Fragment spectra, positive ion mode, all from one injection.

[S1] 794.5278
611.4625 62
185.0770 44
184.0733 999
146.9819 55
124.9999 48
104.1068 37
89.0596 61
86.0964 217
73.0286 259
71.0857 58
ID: Ion formula probably C42H78NNaO9P+. Another ion of the same compound would help confirm this. Observed at 326 s.

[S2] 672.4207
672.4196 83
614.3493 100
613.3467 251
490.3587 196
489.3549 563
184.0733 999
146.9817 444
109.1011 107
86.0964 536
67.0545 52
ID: Losses from the precursor: C3H9N to 613.3467. Main product ions: 613.3467 C30H55NaO9P+, 146.9817 C2H5NaO4P+, 109.1011 C8H13+, 86.0964 C5H12N+. Ion formula probably C33H64NNaO9P+. Observed at 325 s.

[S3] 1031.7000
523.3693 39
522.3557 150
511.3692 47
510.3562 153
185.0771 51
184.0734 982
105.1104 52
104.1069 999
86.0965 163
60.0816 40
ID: By mass alone: 104.1069 C5H14NO+, 86.0965 C5H12N+. Possible markers: 104.1069 (choline). No formula scored well. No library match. Observed at 312 s.

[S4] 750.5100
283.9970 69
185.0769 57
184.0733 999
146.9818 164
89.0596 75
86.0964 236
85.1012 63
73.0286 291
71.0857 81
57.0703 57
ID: Peaks explained: 184.0733 C5H15NO4P+, 73.0286 C3H5O2+. Ion C42H73NO8P+, likely [M+H-H2O]+ of C42H74NO9P; structure open. Class: Glycerophospholipids. Observed at 328 s.

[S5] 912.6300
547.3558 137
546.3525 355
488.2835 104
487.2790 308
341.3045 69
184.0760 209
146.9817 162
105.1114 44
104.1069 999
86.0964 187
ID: By mass alone: 104.1069 C5H14NO+, 86.0964 C5H12N+. Possible markers: 104.1069 (choline). No formula scored well. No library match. Observed at 322 s.

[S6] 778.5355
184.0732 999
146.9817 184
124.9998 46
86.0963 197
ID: Ion formula probably C42H78NNaO8P+. Class: Glycerophospholipids. A better scan would help confirm this. Observed at 331 s.

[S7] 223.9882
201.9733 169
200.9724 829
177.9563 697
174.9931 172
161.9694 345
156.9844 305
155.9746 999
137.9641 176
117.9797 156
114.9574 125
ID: Reads as inorganic or metal-containing ion. Observed at 327 s.

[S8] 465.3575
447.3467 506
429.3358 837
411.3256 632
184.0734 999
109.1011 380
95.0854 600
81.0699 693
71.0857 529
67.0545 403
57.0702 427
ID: Losses from the precursor: H2O to 447.3467, 2 H2O to 429.3358, 3 H2O to 411.3256. By mass alone: 95.0854 C7H11+, 81.0699 C6H9+, 71.0857 C5H11+. No formula scored well. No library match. Observed at 326 s.

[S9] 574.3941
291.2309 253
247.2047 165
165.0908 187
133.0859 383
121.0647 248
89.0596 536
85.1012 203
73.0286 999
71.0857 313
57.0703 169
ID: Fragments: 291.2309 C19H31O2+, 133.0859 C6H13O3+, 121.0647 C8H9O+, 89.0596 C4H9O2+, 73.0286 C3H5O2+, 71.0857 C5H11+. Tentatively CCCCCCCCCc1ccc(OCCOCCOCCOCCOCCOCCOCCC(=O)O)cc1 or a related isomer (C30H52O9, [M+NH4]+). Observed at 329 s.
Candidates for C30H52O9 [M+NH4]+, with the chance of each: 21% CCCCCCCCCc1ccc(OCCOCCOCCOCCOCCOCCOCCC(=O)O)cc1; 5% CCCCCCCCCc1ccc(OCCOCCOCCOCCOCCOCCOCCOC=O)cc1 (in silico); 74% something else

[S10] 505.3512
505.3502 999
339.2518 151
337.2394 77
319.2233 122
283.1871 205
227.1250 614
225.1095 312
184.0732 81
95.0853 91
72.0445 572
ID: By mass alone: 95.0853 C7H11+, 72.0445 C3H6NO+. No formula scored well. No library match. Observed at 325 s.

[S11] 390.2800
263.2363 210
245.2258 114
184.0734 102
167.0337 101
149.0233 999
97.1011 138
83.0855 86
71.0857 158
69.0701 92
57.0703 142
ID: By mass alone: 97.1011 C7H13+, 71.0857 C5H11+, 57.0703 C4H9+. No formula scored well. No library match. Observed at 316 s.

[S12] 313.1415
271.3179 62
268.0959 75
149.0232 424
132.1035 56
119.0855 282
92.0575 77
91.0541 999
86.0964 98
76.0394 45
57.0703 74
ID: Assigned ions: 149.0232 C8H5O3+, 119.0855 C9H11+, 91.0541 C7H7+. Likely Benzyl butyl phthalate, CCCCOC(=O)c1ccccc1C(=O)OCc1ccccc1 or a close isomer (C19H20O4, [M+H]+). Observed at 318 s.
Candidates for C19H20O4 [M+H]+, with the chance of each: 88% Benzyl butyl phthalate, CCCCOC(=O)c1ccccc1C(=O)OCc1ccccc1; 12% something else

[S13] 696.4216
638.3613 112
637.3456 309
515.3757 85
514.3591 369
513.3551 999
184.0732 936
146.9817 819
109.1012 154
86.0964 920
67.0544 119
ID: Losses from the precursor: C3H9N to 637.3456. By mass alone: 109.1012 C8H13+, 86.0964 C5H12N+, 67.0544 C5H7+. No formula scored well. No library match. Observed at 321 s.

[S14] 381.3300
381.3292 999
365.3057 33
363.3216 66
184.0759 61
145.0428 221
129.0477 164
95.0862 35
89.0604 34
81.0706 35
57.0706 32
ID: Losses from the precursor: H2O to 363.3216. By mass alone: 95.0862 C7H11+, 89.0604 C4H9O2+, 81.0706 C6H9+. Possible markers: 89.0604 (polyethylene glycol unit). No formula scored well. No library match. Observed at 323 s.

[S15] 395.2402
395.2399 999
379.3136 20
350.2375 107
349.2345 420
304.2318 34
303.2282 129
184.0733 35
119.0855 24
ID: Losses from the precursor: CH2O2 to 349.2345. Fragment formulas: 349.2345 C19H34NaO4+, 303.2282 C18H32NaO2+. Ion formula probably C20H36NaO6+. Observed at 315 s.

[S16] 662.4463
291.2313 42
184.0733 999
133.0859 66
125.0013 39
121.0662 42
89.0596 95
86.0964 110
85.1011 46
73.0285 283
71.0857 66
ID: By mass alone: 89.0596 C4H9O2+, 86.0964 C5H12N+, 73.0285 C3H5O2+. No formula scored well. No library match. Observed at 329 s.

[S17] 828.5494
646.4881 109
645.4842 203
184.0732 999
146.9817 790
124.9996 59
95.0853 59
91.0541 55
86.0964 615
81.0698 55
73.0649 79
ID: Fragments: 146.9817 C2H5NaO4P+, 95.0853 C7H11+, 86.0964 C5H12N+, 73.0649 C4H9O+. Ion formula probably C46H80NNaO8P+. Class: Glycerophospholipids. Observed at 324 s.

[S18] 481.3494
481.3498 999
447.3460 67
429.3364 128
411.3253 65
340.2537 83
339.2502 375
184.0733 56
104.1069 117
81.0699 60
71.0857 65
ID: Fragments: 81.0699 C6H9+, 71.0857 C5H11+. Ion formula probably C26H50NaO6+. Observed at 327 s.

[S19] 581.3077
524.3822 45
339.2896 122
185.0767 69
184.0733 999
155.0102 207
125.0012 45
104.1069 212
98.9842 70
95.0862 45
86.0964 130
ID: By mass alone: 104.1069 C5H14NO+, 86.0964 C5H12N+. Possible markers: 104.1069 (choline). No formula scored well. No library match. Observed at 320 s.

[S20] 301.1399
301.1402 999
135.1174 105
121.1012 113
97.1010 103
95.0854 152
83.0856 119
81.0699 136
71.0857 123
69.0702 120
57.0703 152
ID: Fragments: 95.0854 C7H11+, 83.0856 C6H11+, 81.0699 C6H9+, 71.0857 C5H11+, 69.0702 C5H9+, 57.0703 C4H9+. Ion C16H22NaO4+, likely [M+Na]+ of C16H22O4; structure open. Observed at 319 s.

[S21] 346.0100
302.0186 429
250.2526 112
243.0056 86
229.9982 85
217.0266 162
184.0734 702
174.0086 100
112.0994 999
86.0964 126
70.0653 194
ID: Reads as metal adduct ion. Observed at 313 s.

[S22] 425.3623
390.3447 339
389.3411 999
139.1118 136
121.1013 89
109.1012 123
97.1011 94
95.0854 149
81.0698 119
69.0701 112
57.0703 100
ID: Losses from the precursor: 2 H2O to 389.3411. Main product ions: 389.3411 C26H45O2+, 95.0854 C7H11+. Ion C26H49O4+, likely [M+H]+ of C26H48O4; structure open. Class: Fatty Acyls. Observed at 329 s.

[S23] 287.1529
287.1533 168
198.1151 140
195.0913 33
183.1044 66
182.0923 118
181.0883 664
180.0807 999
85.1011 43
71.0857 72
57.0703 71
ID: Ion formula probably C20H19N2+. A better scan would help confirm this. Observed at 320 s.

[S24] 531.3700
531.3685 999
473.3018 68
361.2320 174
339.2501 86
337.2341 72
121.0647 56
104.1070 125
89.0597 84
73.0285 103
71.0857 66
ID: By mass alone: 104.1070 C5H14NO+, 89.0597 C4H9O2+, 73.0285 C3H5O2+. Possible markers: 104.1070 (choline), 89.0597 (polyethylene glycol unit). No formula scored well. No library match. Observed at 330 s.

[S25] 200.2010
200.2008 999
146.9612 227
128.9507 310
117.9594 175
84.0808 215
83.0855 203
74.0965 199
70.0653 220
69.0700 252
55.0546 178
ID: Fragment formulas: 84.0808 C5H10N+, 83.0855 C6H11+, 70.0653 C4H8N+, 69.0700 C5H9+. Ion C12H26NO+, likely [M+H]+ of C12H25NO; structure open. Observed at 324 s.

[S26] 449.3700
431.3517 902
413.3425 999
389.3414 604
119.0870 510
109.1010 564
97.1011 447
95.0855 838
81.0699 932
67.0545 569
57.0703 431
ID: By mass alone: 95.0855 C7H11+, 81.0699 C6H9+, 67.0545 C5H7+. No formula scored well. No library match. Observed at 327 s.

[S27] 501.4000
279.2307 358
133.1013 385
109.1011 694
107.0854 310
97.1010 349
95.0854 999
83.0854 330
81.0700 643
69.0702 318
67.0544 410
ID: By mass alone: 109.1011 C8H13+, 95.0854 C7H11+, 81.0700 C6H9+. Ranked ion formulas (unconfirmed): C26H53N4O5+ 0.38. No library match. Observed at 330 s.

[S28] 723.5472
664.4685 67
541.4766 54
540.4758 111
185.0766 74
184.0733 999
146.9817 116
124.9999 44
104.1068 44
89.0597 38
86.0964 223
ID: Peaks explained: 146.9817 C2H5NaO4P+, 86.0964 C5H12N+. Ion formula probably C39H77N2NaO6P+. Observed at 320 s.

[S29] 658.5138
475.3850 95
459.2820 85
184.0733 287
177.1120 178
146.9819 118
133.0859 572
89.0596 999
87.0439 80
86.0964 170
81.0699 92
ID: Ion formula probably C33H72NO11+. Class: Organooxygen compounds. Observed at 329 s.
Candidates for C33H68O11 [M+NH4]+, with the chance of each: 33% C13-Alcohol-10-ethoxylate, CCCCCCCCCCCCCOCCOCCOCCOCCOCCOCCOCCOCCOCCOCCO; 4% CCCCCCCCCCCC(C)OCCOCCOCCOCCOCCOCCOCCOCCOCCOCCO; 63% something else

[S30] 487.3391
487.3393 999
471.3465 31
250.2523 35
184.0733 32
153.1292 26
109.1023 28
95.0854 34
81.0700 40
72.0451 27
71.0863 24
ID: By mass alone: 109.1023 C8H13+, 95.0854 C7H11+, 81.0700 C6H9+. Ranked ion formulas (unconfirmed): C25H47N2O7+ 0.09. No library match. Observed at 326 s.

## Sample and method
Source: Homo sapiens
Mass spectrometer: Q Exactive
Preparation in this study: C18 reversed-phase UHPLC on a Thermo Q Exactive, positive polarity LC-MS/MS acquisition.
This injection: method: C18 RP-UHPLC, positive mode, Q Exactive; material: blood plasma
Data set: ONR HumanStudy
